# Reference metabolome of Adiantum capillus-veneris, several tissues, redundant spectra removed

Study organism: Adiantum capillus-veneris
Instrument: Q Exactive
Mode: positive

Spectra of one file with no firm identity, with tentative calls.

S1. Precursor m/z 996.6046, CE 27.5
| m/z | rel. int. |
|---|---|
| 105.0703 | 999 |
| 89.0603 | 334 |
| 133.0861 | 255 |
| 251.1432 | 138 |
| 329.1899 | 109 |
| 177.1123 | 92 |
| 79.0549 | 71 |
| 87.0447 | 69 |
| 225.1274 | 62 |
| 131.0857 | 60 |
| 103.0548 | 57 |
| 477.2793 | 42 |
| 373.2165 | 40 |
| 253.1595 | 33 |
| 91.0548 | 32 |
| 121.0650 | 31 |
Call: Low-mass fragments fit 133.0861 C6H13O3+, 131.0857 C10H11+, 105.0703 C8H9+, 103.0548 C8H7+, 89.0603 C4H9O2+, 87.0447 C4H7O2+. Possible markers: 133.0861 (polyethylene glycol unit), 89.0603 (polyethylene glycol unit).

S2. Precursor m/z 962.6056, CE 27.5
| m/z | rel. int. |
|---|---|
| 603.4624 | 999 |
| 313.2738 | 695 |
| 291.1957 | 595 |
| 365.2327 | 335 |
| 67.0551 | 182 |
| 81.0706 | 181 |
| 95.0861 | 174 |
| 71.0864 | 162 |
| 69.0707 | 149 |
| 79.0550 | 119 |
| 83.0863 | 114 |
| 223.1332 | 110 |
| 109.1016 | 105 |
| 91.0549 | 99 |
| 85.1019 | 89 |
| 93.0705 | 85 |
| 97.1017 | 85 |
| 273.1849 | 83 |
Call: Tentative composition C49H88NO17+.
Peak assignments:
603.4624 C37H63O6+
365.2327 C21H33O5+
313.2738 C19H37O3+
291.1957 C18H27O3+
273.1849 C18H25O2+
223.1332 C13H19O3+
109.1016 C8H13+
97.1017 C7H13+
95.0861 C7H11+
93.0705 C7H9+
91.0549 C7H7+
85.1019 C6H13+
83.0863 C6H11+
81.0706 C6H9+
79.0550 C6H7+
71.0864 C5H11+
69.0707 C5H9+
67.0551 C5H7+

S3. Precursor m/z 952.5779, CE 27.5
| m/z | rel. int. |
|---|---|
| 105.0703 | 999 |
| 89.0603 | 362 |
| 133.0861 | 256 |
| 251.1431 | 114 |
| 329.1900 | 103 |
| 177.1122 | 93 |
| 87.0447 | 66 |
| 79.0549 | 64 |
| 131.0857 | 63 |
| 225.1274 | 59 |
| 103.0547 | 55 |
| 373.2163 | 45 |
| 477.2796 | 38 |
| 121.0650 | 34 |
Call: Low-mass fragments fit 133.0861 C6H13O3+, 131.0857 C10H11+, 105.0703 C8H9+, 103.0547 C8H7+, 89.0603 C4H9O2+, 87.0447 C4H7O2+. Possible markers: 133.0861 (polyethylene glycol unit), 89.0603 (polyethylene glycol unit).

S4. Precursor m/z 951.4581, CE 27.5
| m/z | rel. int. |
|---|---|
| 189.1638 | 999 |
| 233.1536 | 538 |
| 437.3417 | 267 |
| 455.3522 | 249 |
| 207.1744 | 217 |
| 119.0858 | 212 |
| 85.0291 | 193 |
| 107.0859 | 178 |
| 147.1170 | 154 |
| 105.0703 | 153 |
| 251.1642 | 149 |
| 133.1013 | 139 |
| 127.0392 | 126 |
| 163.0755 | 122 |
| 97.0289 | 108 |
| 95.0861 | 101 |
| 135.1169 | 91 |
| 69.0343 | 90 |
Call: Low-mass fragments fit 147.1170 C11H15+, 135.1169 C10H15+, 133.1013 C10H13+, 127.0392 C6H7O3+, 119.0858 C9H11+, 107.0859 C8H11+, 105.0703 C8H9+, 97.0289 C5H5O2+, 95.0861 C7H11+, 85.0291 C4H5O2+.

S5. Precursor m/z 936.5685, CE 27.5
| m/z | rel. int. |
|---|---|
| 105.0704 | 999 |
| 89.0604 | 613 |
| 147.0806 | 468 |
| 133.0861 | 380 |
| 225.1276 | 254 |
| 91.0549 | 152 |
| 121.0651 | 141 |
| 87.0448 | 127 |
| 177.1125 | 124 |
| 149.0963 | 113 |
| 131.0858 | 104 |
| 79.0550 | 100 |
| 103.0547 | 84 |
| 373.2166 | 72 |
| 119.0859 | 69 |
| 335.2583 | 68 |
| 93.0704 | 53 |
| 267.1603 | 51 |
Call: Tentative composition C50H82NO15+.
Peak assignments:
373.2166 C26H29O2+
335.2583 C21H35O3+
267.1603 C15H23O4+
225.1276 C16H17O+
177.1125 C8H17O4+
149.0963 C10H13O+
147.0806 C10H11O+
133.0861 C6H13O3+
131.0858 C10H11+
121.0651 C8H9O+
119.0859 C9H11+
105.0704 C8H9+
103.0547 C8H7+
93.0704 C7H9+
91.0549 C7H7+
89.0604 C4H9O2+
87.0448 C4H7O2+
79.0550 C6H7+

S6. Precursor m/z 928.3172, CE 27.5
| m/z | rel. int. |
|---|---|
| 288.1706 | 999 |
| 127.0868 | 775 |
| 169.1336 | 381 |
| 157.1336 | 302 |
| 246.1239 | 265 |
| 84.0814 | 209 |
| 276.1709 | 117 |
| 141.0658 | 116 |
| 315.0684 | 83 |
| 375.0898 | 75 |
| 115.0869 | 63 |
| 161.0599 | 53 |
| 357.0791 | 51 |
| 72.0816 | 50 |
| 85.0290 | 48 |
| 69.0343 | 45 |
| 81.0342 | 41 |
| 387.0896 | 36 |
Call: Low-mass fragments fit 169.1336 C9H17N2O+, 157.1336 C8H17N2O+, 141.0658 C6H9N2O2+, 127.0868 C6H11N2O+, 115.0869 C5H11N2O+, 84.0814 C5H10N+. Possible markers: 84.0814 (lysine or pipecolate immonium).

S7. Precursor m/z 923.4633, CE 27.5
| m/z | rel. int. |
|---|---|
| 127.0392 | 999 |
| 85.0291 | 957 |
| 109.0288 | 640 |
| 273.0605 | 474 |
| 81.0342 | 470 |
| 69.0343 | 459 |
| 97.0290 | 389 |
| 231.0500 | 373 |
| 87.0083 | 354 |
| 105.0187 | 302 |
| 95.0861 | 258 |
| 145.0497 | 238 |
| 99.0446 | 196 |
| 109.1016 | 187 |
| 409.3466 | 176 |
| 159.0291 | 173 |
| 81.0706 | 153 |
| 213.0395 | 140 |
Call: Tentative composition C47H71O18+.
Peak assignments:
409.3466 C29H45O+
273.0605 C11H13O8+
231.0500 C9H11O7+
213.0395 C9H9O6+
159.0291 C6H7O5+
145.0497 C6H9O4+
127.0392 C6H7O3+
109.1016 C8H13+
109.0288 C6H5O2+
105.0187 C3H5O4+
99.0446 C5H7O2+
97.0290 C5H5O2+
95.0861 C7H11+
87.0083 C3H3O3+
85.0291 C4H5O2+
81.0706 C6H9+
81.0342 C5H5O+
69.0343 C4H5O+

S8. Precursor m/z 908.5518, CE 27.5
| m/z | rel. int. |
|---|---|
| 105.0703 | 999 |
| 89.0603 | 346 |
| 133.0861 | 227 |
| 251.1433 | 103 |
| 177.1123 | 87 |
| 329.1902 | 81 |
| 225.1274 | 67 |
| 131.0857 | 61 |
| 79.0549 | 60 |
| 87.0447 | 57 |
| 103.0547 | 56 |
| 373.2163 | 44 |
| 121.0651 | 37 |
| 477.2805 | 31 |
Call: Low-mass fragments fit 133.0861 C6H13O3+, 131.0857 C10H11+, 105.0703 C8H9+, 103.0547 C8H7+, 89.0603 C4H9O2+, 87.0447 C4H7O2+. Possible markers: 133.0861 (polyethylene glycol unit), 89.0603 (polyethylene glycol unit).

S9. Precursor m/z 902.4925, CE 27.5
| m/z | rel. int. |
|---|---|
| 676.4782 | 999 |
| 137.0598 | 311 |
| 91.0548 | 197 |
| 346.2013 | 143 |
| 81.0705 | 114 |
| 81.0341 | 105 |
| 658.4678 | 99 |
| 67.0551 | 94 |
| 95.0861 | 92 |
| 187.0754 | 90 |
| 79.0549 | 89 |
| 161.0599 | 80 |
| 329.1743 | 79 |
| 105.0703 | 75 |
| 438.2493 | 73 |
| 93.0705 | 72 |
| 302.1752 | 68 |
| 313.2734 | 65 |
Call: Low-mass fragments fit 105.0703 C8H9+, 95.0861 C7H11+, 93.0705 C7H9+, 91.0548 C7H7+, 81.0705 C6H9+, 81.0341 C5H5O+, 79.0549 C6H7+. Possible markers: 91.0548 (benzyl or tropylium).

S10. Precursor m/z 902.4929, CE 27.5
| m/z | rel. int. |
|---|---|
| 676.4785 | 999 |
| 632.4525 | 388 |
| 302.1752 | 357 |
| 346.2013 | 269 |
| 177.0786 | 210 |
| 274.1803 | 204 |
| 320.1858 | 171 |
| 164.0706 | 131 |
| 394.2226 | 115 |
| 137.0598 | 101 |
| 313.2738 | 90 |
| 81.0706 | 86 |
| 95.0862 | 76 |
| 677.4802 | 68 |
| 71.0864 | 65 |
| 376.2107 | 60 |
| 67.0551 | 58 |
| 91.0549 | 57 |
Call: Low-mass fragments fit 95.0862 C7H11+, 91.0549 C7H7+.

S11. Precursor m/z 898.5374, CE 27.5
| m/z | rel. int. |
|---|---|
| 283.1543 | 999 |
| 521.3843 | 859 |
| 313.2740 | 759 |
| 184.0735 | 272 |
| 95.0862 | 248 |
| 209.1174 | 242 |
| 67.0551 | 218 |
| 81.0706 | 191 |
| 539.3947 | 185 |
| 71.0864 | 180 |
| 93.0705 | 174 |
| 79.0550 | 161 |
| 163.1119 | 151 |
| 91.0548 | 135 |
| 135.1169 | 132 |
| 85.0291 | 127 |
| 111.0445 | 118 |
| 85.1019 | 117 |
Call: Tentative composition C43H80NO18+.
Peak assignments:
539.3947 C31H55O7+
521.3843 C31H53O6+
313.2740 C19H37O3+
283.1543 C15H23O5+
209.1174 C12H17O3+
184.0735 C9H12O4+•
163.1119 C11H15O+
135.1169 C10H15+
111.0445 C6H7O2+
95.0862 C7H11+
93.0705 C7H9+
91.0548 C7H7+
85.1019 C6H13+
85.0291 C4H5O2+
81.0706 C6H9+
79.0550 C6H7+
71.0864 C5H11+
67.0551 C5H7+

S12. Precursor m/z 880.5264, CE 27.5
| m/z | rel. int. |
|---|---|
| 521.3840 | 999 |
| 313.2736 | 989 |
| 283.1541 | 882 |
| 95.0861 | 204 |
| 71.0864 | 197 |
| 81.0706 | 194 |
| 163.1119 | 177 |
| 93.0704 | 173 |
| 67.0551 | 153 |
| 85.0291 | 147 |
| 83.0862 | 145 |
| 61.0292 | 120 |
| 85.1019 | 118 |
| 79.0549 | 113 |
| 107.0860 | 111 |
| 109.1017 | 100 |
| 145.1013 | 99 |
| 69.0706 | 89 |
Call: Ion C43H78NO17+, likely [M+NH4]+ of C43H74O17; structure open.
Peak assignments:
521.3840 C31H53O6+
313.2736 C19H37O3+
283.1541 C15H23O5+
163.1119 C11H15O+
145.1013 C11H13+
109.1017 C8H13+
107.0860 C8H11+
95.0861 C7H11+
93.0704 C7H9+
85.1019 C6H13+
85.0291 C4H5O2+
83.0862 C6H11+
81.0706 C6H9+
79.0549 C6H7+
71.0864 C5H11+
69.0706 C5H9+
67.0551 C5H7+
61.0292 C2H5O2+

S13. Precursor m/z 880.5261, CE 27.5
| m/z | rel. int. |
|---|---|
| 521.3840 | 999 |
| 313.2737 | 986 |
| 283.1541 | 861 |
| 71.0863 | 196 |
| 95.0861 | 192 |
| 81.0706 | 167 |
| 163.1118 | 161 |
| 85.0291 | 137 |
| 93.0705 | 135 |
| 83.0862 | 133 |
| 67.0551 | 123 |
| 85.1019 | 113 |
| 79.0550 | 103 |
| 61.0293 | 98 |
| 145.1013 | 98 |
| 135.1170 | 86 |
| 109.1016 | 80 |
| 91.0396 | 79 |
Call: Ion C43H78NO17+, likely [M+NH4]+ of C43H74O17; structure open.
Peak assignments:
521.3840 C31H53O6+
313.2737 C19H37O3+
283.1541 C15H23O5+
163.1118 C11H15O+
145.1013 C11H13+
135.1170 C10H15+
109.1016 C8H13+
95.0861 C7H11+
93.0705 C7H9+
91.0396 C3H7O3+
85.1019 C6H13+
85.0291 C4H5O2+
83.0862 C6H11+
81.0706 C6H9+
79.0550 C6H7+
71.0863 C5H11+
67.0551 C5H7+
61.0293 C2H5O2+

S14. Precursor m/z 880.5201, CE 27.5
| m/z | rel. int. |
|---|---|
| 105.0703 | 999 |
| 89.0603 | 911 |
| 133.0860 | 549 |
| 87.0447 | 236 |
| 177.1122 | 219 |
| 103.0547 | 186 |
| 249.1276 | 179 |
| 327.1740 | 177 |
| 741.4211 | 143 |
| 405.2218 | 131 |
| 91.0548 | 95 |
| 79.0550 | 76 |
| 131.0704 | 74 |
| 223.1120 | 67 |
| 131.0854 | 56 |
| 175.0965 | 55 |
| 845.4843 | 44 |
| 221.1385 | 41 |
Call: Low-mass fragments fit 133.0860 C6H13O3+, 131.0854 C10H11+, 131.0704 C6H11O3+, 105.0703 C8H9+, 103.0547 C8H7+, 91.0548 C7H7+, 89.0603 C4H9O2+, 87.0447 C4H7O2+. Possible markers: 133.0860 (polyethylene glycol unit), 89.0603 (polyethylene glycol unit).

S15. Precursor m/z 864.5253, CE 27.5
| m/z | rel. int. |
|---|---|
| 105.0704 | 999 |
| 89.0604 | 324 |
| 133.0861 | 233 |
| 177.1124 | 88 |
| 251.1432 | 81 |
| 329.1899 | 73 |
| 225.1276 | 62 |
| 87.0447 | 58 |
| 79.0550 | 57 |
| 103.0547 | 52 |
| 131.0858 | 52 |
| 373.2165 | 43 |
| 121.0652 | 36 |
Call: Low-mass fragments fit 133.0861 C6H13O3+, 131.0858 C10H11+, 105.0704 C8H9+, 103.0547 C8H7+, 89.0604 C4H9O2+, 87.0447 C4H7O2+. Possible markers: 133.0861 (polyethylene glycol unit), 89.0604 (polyethylene glycol unit).

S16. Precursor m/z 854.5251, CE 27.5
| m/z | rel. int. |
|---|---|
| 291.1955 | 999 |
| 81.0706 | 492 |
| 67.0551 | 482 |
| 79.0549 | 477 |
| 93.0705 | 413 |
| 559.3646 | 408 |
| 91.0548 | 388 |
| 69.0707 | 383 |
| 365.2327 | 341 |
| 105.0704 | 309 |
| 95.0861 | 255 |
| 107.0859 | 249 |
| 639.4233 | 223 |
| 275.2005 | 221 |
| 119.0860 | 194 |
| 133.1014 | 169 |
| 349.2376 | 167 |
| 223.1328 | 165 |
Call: Low-mass fragments fit 133.1014 C10H13+, 119.0860 C9H11+, 107.0859 C8H11+, 105.0704 C8H9+, 95.0861 C7H11+, 93.0705 C7H9+, 91.0548 C7H7+. Possible markers: 91.0548 (benzyl or tropylium).

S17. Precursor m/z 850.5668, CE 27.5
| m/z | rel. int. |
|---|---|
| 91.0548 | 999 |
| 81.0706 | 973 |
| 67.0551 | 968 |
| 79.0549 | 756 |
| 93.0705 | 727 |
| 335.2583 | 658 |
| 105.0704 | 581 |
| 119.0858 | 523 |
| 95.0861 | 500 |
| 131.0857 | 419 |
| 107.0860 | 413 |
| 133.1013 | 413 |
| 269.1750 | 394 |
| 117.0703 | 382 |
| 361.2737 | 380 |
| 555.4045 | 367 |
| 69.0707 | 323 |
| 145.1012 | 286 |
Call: Low-mass fragments fit 145.1012 C11H13+, 133.1013 C10H13+, 131.0857 C10H11+, 119.0858 C9H11+, 117.0703 C9H9+, 107.0860 C8H11+, 105.0704 C8H9+, 95.0861 C7H11+, 93.0705 C7H9+, 91.0548 C7H7+. Possible markers: 91.0548 (benzyl or tropylium).

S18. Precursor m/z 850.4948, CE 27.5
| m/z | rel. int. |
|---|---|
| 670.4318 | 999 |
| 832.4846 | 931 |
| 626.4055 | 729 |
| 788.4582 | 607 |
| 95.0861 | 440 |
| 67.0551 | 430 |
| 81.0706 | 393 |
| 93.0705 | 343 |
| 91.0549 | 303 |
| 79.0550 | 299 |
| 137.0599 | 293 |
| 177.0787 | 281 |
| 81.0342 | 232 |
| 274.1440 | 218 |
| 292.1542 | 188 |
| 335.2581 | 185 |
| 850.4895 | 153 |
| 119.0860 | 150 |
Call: Tentative composition C45H72NO14+.
Peak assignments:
850.4895 C45H72NO14+ (precursor)
832.4846 C45H70NO13+ loss of H2O
788.4582 C43H66NO12+ loss of C2H6O2
670.4318 C39H60NO8+
626.4055 C37H56NO7+
335.2581 C21H35O3+
292.1542 C16H22NO4+
274.1440 C16H20NO3+
177.0787 C10H11NO2+•
137.0599 C8H9O2+
119.0860 C9H11+
95.0861 C7H11+
93.0705 C7H9+
91.0549 C7H7+
81.0706 C6H9+
81.0342 C5H5O+
79.0550 C6H7+
67.0551 C5H7+

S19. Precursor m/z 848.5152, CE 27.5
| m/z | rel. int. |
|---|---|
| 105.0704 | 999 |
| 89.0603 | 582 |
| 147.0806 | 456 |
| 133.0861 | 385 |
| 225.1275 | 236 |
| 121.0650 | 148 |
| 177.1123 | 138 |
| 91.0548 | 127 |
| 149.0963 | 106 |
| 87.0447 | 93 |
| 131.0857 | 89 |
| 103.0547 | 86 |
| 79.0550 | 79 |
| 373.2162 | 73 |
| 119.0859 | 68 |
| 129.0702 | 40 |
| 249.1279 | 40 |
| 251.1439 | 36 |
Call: Ion C46H74NO13+, likely [M+NH4]+ of C46H70O13; structure open.
Possible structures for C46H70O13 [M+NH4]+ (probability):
CC(OCCOCCOCCOCCOCCOCCOCCOCCOCCOCCOCCOCCOc1ccc(C(C)c2ccccc2)cc1)c1ccccc1 (in silico) 11%
something else 89%
Peak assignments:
373.2162 C26H29O2+
249.1279 C18H17O+
225.1275 C16H17O+
149.0963 C10H13O+
147.0806 C10H11O+
131.0857 C10H11+
129.0702 C10H9+
121.0650 C8H9O+
119.0859 C9H11+
105.0704 C8H9+
103.0547 C8H7+
91.0548 C7H7+
87.0447 C4H7O2+
79.0550 C6H7+

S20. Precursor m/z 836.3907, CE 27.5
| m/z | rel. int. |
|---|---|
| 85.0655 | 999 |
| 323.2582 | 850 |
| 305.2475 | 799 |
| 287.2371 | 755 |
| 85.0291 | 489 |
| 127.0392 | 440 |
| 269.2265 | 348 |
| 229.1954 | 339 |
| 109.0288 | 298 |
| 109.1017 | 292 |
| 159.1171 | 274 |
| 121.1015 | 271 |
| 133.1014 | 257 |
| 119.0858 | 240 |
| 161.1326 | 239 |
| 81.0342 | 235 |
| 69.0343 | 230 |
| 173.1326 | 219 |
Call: Tentative composition C38H62NO19+.
Peak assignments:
323.2582 C20H35O3+
305.2475 C20H33O2+
287.2371 C20H31O+
269.2265 C20H29+
229.1954 C17H25+
173.1326 C13H17+
161.1326 C12H17+
159.1171 C12H15+
133.1014 C10H13+
127.0392 C6H7O3+
121.1015 C9H13+
119.0858 C9H11+
109.1017 C8H13+
109.0288 C6H5O2+
85.0655 C5H9O+
85.0291 C4H5O2+
81.0342 C5H5O+
69.0343 C4H5O+

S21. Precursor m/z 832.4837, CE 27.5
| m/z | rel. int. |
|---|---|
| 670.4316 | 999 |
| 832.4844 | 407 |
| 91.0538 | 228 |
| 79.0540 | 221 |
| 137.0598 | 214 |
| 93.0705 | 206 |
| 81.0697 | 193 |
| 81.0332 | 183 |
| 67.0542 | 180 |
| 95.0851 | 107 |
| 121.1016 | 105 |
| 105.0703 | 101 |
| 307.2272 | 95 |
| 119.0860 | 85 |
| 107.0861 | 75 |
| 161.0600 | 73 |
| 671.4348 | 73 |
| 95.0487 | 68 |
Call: Losses from the precursor: C6H10O5 to 670.4316. Low-mass fragments fit 121.1016 C9H13+, 119.0860 C9H11+, 107.0861 C8H11+, 105.0703 C8H9+, 93.0705 C7H9+, 81.0697 C6H9+, 81.0332 C5H5O+, 79.0540 C6H7+, 67.0542 C5H7+.

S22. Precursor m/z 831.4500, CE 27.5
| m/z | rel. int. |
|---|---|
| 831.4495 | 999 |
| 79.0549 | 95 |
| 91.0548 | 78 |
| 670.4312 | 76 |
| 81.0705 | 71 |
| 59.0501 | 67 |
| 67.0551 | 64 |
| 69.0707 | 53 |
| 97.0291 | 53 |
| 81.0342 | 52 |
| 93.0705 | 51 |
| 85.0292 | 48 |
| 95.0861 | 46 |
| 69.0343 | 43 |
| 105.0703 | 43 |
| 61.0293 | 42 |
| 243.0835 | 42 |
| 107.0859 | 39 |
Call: Low-mass fragments fit 107.0859 C8H11+, 105.0703 C8H9+, 97.0291 C5H5O2+, 95.0861 C7H11+, 93.0705 C7H9+, 91.0548 C7H7+, 81.0705 C6H9+, 81.0342 C5H5O+. Possible markers: 91.0548 (benzyl or tropylium).

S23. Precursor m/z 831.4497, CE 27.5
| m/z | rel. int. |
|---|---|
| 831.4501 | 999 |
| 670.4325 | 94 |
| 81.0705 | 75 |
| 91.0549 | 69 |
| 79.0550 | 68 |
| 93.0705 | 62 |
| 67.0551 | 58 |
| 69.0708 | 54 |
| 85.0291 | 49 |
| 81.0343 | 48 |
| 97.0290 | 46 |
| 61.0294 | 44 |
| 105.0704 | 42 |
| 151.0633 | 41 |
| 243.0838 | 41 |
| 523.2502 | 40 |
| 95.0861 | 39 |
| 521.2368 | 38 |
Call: Low-mass fragments fit 105.0704 C8H9+, 97.0290 C5H5O2+, 95.0861 C7H11+, 93.0705 C7H9+, 91.0549 C7H7+, 81.0705 C6H9+. Possible markers: 91.0549 (benzyl or tropylium).

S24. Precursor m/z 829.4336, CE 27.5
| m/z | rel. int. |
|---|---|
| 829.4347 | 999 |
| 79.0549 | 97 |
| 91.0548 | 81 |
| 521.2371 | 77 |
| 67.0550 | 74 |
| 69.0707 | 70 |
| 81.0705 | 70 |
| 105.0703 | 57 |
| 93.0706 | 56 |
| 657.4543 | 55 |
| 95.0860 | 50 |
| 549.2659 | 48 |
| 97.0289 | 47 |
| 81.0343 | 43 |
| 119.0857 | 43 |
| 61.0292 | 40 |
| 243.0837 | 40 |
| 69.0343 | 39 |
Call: Low-mass fragments fit 119.0857 C9H11+, 105.0703 C8H9+, 97.0289 C5H5O2+, 95.0860 C7H11+, 93.0706 C7H9+, 91.0548 C7H7+, 81.0705 C6H9+, 79.0549 C6H7+. Possible markers: 91.0548 (benzyl or tropylium).

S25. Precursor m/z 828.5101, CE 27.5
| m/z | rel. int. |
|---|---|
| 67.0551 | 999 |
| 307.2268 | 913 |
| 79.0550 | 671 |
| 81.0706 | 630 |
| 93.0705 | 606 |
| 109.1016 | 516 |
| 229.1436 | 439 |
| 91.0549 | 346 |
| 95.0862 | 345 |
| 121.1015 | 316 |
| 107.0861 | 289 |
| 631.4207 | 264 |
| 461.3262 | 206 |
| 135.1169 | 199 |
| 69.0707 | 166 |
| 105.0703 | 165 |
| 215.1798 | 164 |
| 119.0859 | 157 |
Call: Tentative composition C43H74NO14+.
Peak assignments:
631.4207 C37H59O8+
461.3262 C28H45O5+
307.2268 C19H31O3+
229.1436 C12H21O4+
215.1798 C16H23+
135.1169 C10H15+
121.1015 C9H13+
119.0859 C9H11+
109.1016 C8H13+
107.0861 C8H11+
105.0703 C8H9+
95.0862 C7H11+
93.0705 C7H9+
91.0549 C7H7+
81.0706 C6H9+
79.0550 C6H7+
69.0707 C5H9+
67.0551 C5H7+
